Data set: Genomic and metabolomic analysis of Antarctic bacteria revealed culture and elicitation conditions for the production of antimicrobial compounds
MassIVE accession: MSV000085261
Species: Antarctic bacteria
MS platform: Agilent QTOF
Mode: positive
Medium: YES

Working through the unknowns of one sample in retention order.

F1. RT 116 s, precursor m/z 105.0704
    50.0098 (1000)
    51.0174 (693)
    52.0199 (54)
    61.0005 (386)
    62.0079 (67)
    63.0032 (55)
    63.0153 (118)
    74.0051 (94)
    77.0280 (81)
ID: The ion is C8H9+. Much of the strong signal is not assigned to this ion.

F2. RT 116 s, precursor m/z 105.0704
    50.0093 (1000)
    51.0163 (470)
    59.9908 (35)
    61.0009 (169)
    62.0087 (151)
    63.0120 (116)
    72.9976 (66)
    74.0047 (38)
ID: The ion is C8H9+. Much of the strong signal is not assigned to this ion.

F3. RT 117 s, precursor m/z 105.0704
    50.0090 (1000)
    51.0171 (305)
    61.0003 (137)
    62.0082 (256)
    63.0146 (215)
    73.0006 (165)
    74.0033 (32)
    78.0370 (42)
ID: The ion is C8H9+. Much of the strong signal is not assigned to this ion.

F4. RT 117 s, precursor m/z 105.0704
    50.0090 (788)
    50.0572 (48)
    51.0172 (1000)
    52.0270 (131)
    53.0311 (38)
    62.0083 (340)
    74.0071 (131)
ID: The ion is C8H9+. Much of the strong signal is not assigned to this ion.

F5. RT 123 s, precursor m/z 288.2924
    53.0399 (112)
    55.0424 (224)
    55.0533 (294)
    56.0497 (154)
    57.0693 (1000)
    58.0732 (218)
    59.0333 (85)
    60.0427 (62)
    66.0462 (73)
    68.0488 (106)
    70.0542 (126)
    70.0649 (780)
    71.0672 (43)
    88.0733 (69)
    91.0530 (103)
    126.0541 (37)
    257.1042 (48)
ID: Low-mass fragments fit 70.0649 C4H8N+, 60.0427 C2H6NO+, 57.0693 C4H9+, 56.0497 C3H6N+, 55.0533 C4H7+, 53.0399 C4H5+. Commonly read as 70.0649 (proline immonium), though other structures fit.

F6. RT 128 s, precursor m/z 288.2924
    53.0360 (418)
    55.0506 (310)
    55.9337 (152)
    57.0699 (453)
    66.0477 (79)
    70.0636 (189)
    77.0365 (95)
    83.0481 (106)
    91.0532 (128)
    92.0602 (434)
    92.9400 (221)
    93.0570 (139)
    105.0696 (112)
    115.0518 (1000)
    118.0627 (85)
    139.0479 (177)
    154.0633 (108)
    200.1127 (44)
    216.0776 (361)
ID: Low-mass fragments fit 70.0636 C4H8N+, 57.0699 C4H9+. Commonly read as 70.0636 (proline immonium), though other structures fit.

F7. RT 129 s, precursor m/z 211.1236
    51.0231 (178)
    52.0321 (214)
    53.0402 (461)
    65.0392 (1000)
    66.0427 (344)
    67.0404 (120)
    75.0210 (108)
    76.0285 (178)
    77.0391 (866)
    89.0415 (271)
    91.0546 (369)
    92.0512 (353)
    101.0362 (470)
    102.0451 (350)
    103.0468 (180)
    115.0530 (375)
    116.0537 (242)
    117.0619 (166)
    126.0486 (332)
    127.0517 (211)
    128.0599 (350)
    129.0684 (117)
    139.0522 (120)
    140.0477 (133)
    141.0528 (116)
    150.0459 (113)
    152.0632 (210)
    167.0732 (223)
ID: Low-mass fragments fit 91.0546 C7H7+, 77.0391 C6H5+, 65.0392 C5H5+, 51.0231 C4H3+. Commonly read as 91.0546 (benzyl or tropylium), though other structures fit.

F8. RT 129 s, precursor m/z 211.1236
    51.0224 (371) <C4H3+>
    52.0172 (114) <C3H2N+>
    52.0306 (548)
    53.0387 (373) <C4H5+>
    63.0245 (81)
    65.0391 (1000) <C5H5+>
    66.0448 (98)
    67.0438 (89)
    75.0240 (86)
    77.0383 (456) <C6H5+>
    78.0488 (198)
    80.0491 (81) <C5H6N+>
    89.0354 (87)
    91.0565 (64)
    92.0488 (395) <C6H6N+>
    93.0602 (88)
    101.0372 (49) <C8H5+>
    114.0324 (41)
    115.0538 (224) <C9H7+>
    119.0566 (73)
    126.0419 (96)
    127.0542 (123) <C10H7+>
    128.0625 (362)
    139.0513 (122)
    140.0608 (69)
    151.0514 (65)
    167.0736 (189)
    192.0561 (55)
ID: Best ion formula, uncertain: C14H15N2+. (p = 0.61)

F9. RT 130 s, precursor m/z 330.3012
    55.0538 (455) <C4H7+>
    57.0699 (1000) <C4H9+>
    66.0491 (125)
    70.0669 (599)
    72.9366 (189)
    77.0383 (164) <C6H5+>
    81.0734 (163)
    87.0440 (833) <C4H7O2+>
    88.0498 (188)
    88.0763 (503) <C4H10NO+>
    91.0565 (113)
    92.0581 (272)
    102.0337 (221)
    103.0546 (101) <C8H7+>
    105.0554 (161) <C4H9O3+>
    115.0506 (317)
    120.0837 (91)
    130.0717 (87)
    144.0832 (122)
    154.0583 (67)
    154.0998 (72)
    171.1021 (251) <C9H15O3+>
    209.1193 (69)
    231.0947 (72)
    236.2908 (86)
    284.1319 (196)
    299.1517 (105)
    299.2318 (469)
ID: Best ion formula, uncertain: C19H40NO3+. (p = 0.71)

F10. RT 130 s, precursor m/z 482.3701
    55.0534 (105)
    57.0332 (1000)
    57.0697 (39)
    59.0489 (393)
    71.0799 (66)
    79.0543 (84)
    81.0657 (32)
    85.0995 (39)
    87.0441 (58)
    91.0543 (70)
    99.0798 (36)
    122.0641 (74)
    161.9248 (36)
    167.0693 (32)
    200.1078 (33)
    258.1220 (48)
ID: Formula candidates: C24H52NO8+ 0.10. Low-mass fragments fit 91.0543 C7H7+, 87.0441 C4H7O2+, 79.0543 C6H7+, 59.0489 C3H7O+, 57.0332 C3H5O+, 55.0534 C4H7+.

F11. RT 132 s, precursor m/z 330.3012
    57.0700 (1000) <C4H9+>
    58.0662 (176) <C3H8N+>
    67.0508 (154)
    68.0495 (232) <C4H6N+>
    70.0654 (458) <C4H8N+>
    77.0379 (305) <C6H5+>
    81.0527 (82)
    87.0441 (856) <C4H7O2+>
    88.0751 (266) <C4H10NO+>
    91.0538 (354) <C7H7+>
    119.0343 (118)
    130.0685 (104)
    134.0550 (111)
    136.0608 (89)
    158.1014 (93)
    184.1091 (163)
    205.0844 (121)
    246.0692 (81)
    259.1258 (102)
    271.1287 (42)
    299.1471 (89)
ID: Best ion formula, uncertain: C19H40NO3+. (p = 0.73)

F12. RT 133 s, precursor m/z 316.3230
    55.0402 (125)
    55.0536 (215) <C4H7+>
    56.0476 (44)
    57.0702 (1000) <C4H9+>
    58.0744 (57)
    70.0639 (299) <C4H8N+>
    78.0429 (70)
    90.0430 (59)
    91.0534 (93)
    128.0476 (68)
    132.0394 (83)
    157.0853 (113)
    167.0822 (40)
    183.0874 (61)
    219.0861 (53)
    231.0947 (39)
    233.1072 (67)
    235.1181 (62)
    247.0899 (42)
    248.0930 (38)
    259.1209 (123)
    267.9984 (34)
ID: Tentatively 2-[2-hydroxyethyl(pentadecyl)amino]ethanol, CCCCCCCCCCCCCCCN(CCO)CCO or a related isomer (C19H41NO2, [M+H]+). Class: Organonitrogen compounds. This scan alone may not settle the call. (p = 0.51).
Ranked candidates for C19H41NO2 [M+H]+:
2-[2-hydroxyethyl(pentadecyl)amino]ethanol, CCCCCCCCCCCCCCCN(CCO)CCO: 51%
none of these: 49%

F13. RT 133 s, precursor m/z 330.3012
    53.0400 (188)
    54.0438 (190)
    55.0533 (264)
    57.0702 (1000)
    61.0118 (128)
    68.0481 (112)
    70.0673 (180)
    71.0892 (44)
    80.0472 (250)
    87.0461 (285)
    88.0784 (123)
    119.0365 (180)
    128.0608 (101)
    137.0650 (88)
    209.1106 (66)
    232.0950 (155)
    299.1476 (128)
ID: Best ion formula, uncertain: C19H40NO3+.

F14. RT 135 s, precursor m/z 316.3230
    53.0384 (35)
    55.0437 (37)
    55.0552 (176) <C4H7+>
    57.0704 (1000) <C4H9+>
    70.0652 (518) <C4H8N+>
    88.0759 (144) <C4H10NO+>
ID: Tentatively 2-[2-hydroxyethyl(pentadecyl)amino]ethanol, CCCCCCCCCCCCCCCN(CCO)CCO or a related isomer (C19H41NO2, [M+H]+). Class: Organonitrogen compounds. (p = 0.56).
Ranked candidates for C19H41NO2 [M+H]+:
2-[2-hydroxyethyl(pentadecyl)amino]ethanol, CCCCCCCCCCCCCCCN(CCO)CCO: 56%
none of these: 44%

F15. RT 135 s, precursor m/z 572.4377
    55.0534 (236) <C4H7+>
    57.0466 (70)
    57.0697 (1000) <C4H9+>
    57.9164 (32)
    59.0455 (44)
    69.0687 (105) <C5H9+>
    71.0857 (831) <C5H11+>
    73.0649 (216) <C4H9O+>
    85.1000 (455) <C6H13+>
    86.1069 (38)
    87.0419 (124)
    88.0206 (48)
    88.0750 (108)
    89.0586 (386) <C4H9O2+>
    90.0630 (117)
    98.1046 (65)
    107.0848 (64) <C8H11+>
    108.0422 (75)
    117.0882 (75)
    118.0853 (41)
    118.9673 (62)
    123.0432 (58) <C7H7O2+>
    242.1523 (34)
    287.0775 (37)
    323.9835 (83)
    451.1697 (86)
    542.3180 (48)
    556.1794 (98)
ID: Tentatively CCCCCCCCCCOCCOCCOCCOCCOCCOCCOCCOCCOCCO or a related isomer (C28H58O10, [M+NH4]+). Class: Organooxygen compounds. (p = 0.55).
Ranked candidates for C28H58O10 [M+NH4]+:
CCCCCCCCCCOCCOCCOCCOCCOCCOCCOCCOCCOCCO: 55%
none of these: 45%

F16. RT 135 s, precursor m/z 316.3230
    53.0371 (47) <C4H5+>
    55.0414 (81)
    55.0524 (132) <C4H7+>
    57.0694 (1000) <C4H9+>
    58.0722 (64)
    68.0515 (141)
    70.0654 (636) <C4H8N+>
    71.0684 (78)
    88.0756 (131) <C4H10NO+>
    91.0499 (55)
    128.0588 (136)
ID: Tentatively 2-[2-hydroxyethyl(pentadecyl)amino]ethanol, CCCCCCCCCCCCCCCN(CCO)CCO or a related isomer (C19H41NO2, [M+H]+). (p = 0.55).
Ranked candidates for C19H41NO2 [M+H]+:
2-[2-hydroxyethyl(pentadecyl)amino]ethanol, CCCCCCCCCCCCCCCN(CCO)CCO: 55%
none of these: 45%

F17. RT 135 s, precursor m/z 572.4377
    55.0528 (87) <C4H7+>
    57.0703 (1000) <C4H9+>
    58.0721 (117)
    59.0469 (153)
    71.0861 (773) <C5H11+>
    72.0866 (66)
    73.0283 (104) <C3H5O2+>
    81.0710 (59) <C6H9+>
    83.0855 (234) <C6H11+>
    85.0996 (193) <C6H13+>
    86.1040 (89)
    87.0407 (103)
    89.0606 (643) <C4H9O2+>
    90.0628 (116)
    97.0994 (90) <C7H13+>
    157.0746 (78)
    171.0781 (107)
    245.0898 (69)
    275.1476 (104) <C13H23O6+>
    278.1085 (102)
    290.0745 (60)
    295.7955 (65)
    420.6574 (82)
    424.2608 (64)
    424.2821 (53)
    427.2431 (55)
    432.8720 (74)
    526.3052 (67)
ID: Tentatively CCCCCCCCCCOCCOCCOCCOCCOCCOCCOCCOCCOCCO or a related isomer (C28H58O10, [M+NH4]+). Class: Organooxygen compounds. (p = 0.54).
Ranked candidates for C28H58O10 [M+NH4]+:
CCCCCCCCCCOCCOCCOCCOCCOCCOCCOCCOCCOCCO: 54%
none of these: 46%

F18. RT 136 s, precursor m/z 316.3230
    51.0221 (51) <C4H3+>
    55.0408 (169)
    55.0533 (115) <C4H7+>
    56.0505 (33)
    57.0703 (976) <C4H9+>
    58.0723 (78)
    68.0497 (103) <C4H6N+>
    70.0659 (1000) <C4H8N+>
    77.0424 (35)
    88.0771 (83)
    96.9942 (50)
    122.0572 (35)
    144.0824 (40)
ID: Tentatively 2-[2-hydroxyethyl(pentadecyl)amino]ethanol, CCCCCCCCCCCCCCCN(CCO)CCO or a related isomer (C19H41NO2, [M+H]+). Class: Organonitrogen compounds. (p = 0.56).
Ranked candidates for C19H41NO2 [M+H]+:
2-[2-hydroxyethyl(pentadecyl)amino]ethanol, CCCCCCCCCCCCCCCN(CCO)CCO: 56%
none of these: 44%

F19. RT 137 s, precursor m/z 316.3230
    55.0557 (80) <C4H7+>
    56.0471 (70)
    57.0701 (1000) <C4H9+>
    58.0644 (44) <C3H8N+>
    58.0723 (86)
    70.0658 (756) <C4H8N+>
    71.0837 (79) <C5H11+>
    88.0757 (107) <C4H10NO+>
ID: Tentatively 2-[2-hydroxyethyl(pentadecyl)amino]ethanol, CCCCCCCCCCCCCCCN(CCO)CCO or a related isomer (C19H41NO2, [M+H]+). (p = 0.55).
Ranked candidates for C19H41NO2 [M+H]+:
2-[2-hydroxyethyl(pentadecyl)amino]ethanol, CCCCCCCCCCCCCCCN(CCO)CCO: 55%
none of these: 45%
